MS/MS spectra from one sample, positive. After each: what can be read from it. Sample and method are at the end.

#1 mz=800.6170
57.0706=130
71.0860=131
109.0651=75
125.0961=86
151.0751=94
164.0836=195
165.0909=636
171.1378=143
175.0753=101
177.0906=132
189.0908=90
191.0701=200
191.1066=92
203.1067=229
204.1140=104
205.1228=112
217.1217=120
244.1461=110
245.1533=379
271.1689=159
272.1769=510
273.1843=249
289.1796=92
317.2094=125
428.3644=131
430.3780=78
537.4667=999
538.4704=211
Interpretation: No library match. Formula: undetermined. Fragments with one fitting formula: 125.0961 C8H13O+, 109.0651 C7H9O+, 71.0860 C5H11+. tR 10.7 min.

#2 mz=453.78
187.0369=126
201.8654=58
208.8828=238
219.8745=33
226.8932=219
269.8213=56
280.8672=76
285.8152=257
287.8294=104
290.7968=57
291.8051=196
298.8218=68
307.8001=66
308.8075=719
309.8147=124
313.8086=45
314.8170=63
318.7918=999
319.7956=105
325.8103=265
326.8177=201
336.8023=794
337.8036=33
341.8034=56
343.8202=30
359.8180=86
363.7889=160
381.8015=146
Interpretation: Reads as inorganic or metal-containing ion. tR 10.6 min.

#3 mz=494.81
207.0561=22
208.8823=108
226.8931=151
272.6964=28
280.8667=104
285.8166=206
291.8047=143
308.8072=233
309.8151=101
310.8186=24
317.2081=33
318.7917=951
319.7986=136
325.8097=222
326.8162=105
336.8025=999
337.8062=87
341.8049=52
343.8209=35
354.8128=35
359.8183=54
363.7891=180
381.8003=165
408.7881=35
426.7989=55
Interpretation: Reads as inorganic or metal-containing ion. tR 10.6 min.

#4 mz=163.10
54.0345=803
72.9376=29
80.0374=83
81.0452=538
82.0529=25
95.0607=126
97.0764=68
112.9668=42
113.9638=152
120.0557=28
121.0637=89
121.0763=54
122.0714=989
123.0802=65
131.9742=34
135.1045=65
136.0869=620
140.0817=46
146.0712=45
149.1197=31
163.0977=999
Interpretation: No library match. Formula: undetermined. Fragments with one fitting formula: 123.0802 C8H11O+, 121.0763 C7H9N2+, 95.0607 C5H7N2+, 81.0452 C4H5N2+. tR 10.6 min.

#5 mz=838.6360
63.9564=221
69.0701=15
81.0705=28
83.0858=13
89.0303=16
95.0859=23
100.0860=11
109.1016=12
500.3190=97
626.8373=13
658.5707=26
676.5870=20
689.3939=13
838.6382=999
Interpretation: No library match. Formula: undetermined. Fragments with one fitting formula: 109.1016 C8H13+, 95.0859 C7H11+, 83.0858 C6H11+, 81.0705 C6H9+, 69.0701 C5H9+. tR 10.6 min.

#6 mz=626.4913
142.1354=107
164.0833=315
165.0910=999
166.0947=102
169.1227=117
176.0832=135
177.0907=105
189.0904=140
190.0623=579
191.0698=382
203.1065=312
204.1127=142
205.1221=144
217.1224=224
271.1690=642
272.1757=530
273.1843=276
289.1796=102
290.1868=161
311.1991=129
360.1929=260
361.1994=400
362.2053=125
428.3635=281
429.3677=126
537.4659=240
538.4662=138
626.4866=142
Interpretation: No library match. Formula: undetermined. Fragments with one fitting formula: 169.1227 C10H17O2+. tR 10.7 min.

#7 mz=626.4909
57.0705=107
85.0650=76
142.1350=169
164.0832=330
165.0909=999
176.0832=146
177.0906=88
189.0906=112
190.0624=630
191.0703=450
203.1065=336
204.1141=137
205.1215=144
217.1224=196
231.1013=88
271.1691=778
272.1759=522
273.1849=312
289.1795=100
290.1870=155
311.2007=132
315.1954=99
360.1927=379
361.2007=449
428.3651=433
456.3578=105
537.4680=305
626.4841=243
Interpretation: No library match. Formula: undetermined. Fragments with one fitting formula: 85.0650 C5H9O+, 57.0705 C4H9+. tR 10.7 min.

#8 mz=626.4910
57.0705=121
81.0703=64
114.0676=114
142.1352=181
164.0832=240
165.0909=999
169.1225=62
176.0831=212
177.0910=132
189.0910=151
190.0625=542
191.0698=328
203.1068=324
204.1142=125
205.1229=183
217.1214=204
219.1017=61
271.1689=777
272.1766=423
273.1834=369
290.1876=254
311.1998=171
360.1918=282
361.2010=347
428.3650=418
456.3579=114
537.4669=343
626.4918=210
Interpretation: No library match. Formula: undetermined. Fragments with one fitting formula: 169.1225 C10H17O2+, 81.0703 C6H9+, 57.0705 C4H9+. tR 10.6 min.

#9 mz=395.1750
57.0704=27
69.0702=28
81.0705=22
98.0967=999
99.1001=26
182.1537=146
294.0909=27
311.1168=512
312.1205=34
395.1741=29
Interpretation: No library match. Formula: undetermined. Fragments with one fitting formula: 98.0967 C6H12N+. tR 10.6 min.

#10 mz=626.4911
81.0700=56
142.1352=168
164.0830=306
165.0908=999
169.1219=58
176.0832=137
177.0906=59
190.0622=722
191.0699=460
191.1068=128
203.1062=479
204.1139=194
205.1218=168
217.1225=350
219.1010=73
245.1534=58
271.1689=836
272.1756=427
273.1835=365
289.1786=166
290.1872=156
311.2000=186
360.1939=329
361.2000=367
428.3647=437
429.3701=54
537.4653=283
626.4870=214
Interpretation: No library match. Formula: undetermined. Fragments with one fitting formula: 81.0700 C6H9+. tR 10.6 min.

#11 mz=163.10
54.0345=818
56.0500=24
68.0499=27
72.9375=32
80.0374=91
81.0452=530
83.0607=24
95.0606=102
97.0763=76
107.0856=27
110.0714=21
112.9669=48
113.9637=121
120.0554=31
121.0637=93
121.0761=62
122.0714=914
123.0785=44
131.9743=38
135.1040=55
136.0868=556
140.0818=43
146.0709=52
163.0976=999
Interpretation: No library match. Formula: undetermined. Fragments with one fitting formula: 95.0606 C5H7N2+, 81.0452 C4H5N2+, 54.0345 C3H4N+. tR 10.7 min.

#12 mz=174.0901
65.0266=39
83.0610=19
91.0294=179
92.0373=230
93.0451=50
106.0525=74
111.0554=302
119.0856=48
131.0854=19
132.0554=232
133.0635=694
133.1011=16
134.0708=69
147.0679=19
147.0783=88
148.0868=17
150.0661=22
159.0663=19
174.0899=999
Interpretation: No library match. Formula: undetermined. Fragments with one fitting formula: 132.0554 C7H6N3+, 119.0856 C9H11+. tR 10.6 min.

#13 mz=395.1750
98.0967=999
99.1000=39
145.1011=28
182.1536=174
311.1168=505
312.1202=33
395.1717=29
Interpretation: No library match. Formula: undetermined. Fragments with one fitting formula: 98.0967 C6H12N+. tR 10.6 min.

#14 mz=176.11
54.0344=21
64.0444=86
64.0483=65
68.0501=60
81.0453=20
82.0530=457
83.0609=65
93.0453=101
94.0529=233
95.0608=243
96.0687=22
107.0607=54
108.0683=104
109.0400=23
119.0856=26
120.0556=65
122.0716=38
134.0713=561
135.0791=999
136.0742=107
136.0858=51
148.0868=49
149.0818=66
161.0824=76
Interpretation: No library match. Formula: undetermined. tR 10.6 min.

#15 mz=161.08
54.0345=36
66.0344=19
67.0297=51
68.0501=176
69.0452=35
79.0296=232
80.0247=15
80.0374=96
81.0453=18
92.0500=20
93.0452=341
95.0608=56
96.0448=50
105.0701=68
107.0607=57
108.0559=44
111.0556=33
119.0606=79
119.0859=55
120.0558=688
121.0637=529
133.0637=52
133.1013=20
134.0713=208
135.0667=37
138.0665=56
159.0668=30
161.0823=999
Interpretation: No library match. Formula: undetermined. Fragments with one fitting formula: 108.0559 C5H6N3+, 107.0607 C6H7N2+, 96.0448 C5H6NO+, 95.0608 C5H7N2+, 93.0452 C5H5N2+, 79.0296 C4H3N2+, 69.0452 C3H5N2+, 68.0501 C4H6N+, 67.0297 C3H3N2+, 54.0345 C3H4N+. tR 10.7 min.

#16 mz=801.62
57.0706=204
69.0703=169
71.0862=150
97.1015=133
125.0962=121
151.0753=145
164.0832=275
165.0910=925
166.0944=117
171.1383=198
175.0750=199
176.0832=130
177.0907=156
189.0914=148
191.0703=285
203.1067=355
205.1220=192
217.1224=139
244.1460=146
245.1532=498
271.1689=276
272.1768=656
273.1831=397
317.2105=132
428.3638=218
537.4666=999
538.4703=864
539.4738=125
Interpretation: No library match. Formula: undetermined. Fragments with one fitting formula: 171.1383 C10H19O2+, 125.0962 C8H13O+, 97.1015 C7H13+, 71.0862 C5H11+, 69.0703 C5H9+, 57.0706 C4H9+. tR 10.7 min.

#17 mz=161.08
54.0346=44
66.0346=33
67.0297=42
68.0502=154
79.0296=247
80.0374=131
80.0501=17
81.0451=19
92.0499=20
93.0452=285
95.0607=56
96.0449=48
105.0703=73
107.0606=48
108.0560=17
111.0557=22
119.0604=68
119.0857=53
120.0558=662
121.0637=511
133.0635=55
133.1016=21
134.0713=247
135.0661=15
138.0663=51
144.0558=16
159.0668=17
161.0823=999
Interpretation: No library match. Formula: undetermined. Fragments with one fitting formula: 107.0606 C6H7N2+, 96.0449 C5H6NO+, 95.0607 C5H7N2+, 93.0452 C5H5N2+, 79.0296 C4H3N2+, 68.0502 C4H6N+, 67.0297 C3H3N2+. tR 10.6 min.

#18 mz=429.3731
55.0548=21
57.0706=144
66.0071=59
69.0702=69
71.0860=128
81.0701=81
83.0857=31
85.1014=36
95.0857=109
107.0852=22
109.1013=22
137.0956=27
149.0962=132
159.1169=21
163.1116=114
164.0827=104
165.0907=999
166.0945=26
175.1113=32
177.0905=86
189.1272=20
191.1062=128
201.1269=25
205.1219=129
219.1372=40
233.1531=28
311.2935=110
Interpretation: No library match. Formula: undetermined. Fragments with one fitting formula: 149.0962 C10H13O+, 95.0857 C7H11+, 81.0701 C6H9+, 71.0860 C5H11+, 69.0702 C5H9+, 57.0706 C4H9+. tR 10.6 min.

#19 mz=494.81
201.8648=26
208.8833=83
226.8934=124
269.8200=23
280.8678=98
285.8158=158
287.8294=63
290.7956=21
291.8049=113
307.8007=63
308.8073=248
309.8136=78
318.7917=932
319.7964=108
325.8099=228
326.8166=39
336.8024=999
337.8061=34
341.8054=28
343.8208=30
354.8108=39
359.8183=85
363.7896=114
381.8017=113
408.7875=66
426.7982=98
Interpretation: Reads as inorganic or metal-containing ion. tR 10.6 min.

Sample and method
Organism or sample type: Euphorbiaceae
Instrument: Q-Exactive Plus
Preparation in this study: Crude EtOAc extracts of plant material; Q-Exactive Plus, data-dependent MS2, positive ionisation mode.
Material: plant crude extract
Extract: ethyl acetate
Method: Q-Exactive Plus, ddMS2, positive mode
Setting: New Caledonia
Project: New Caledonian Euphorbiaceae part1
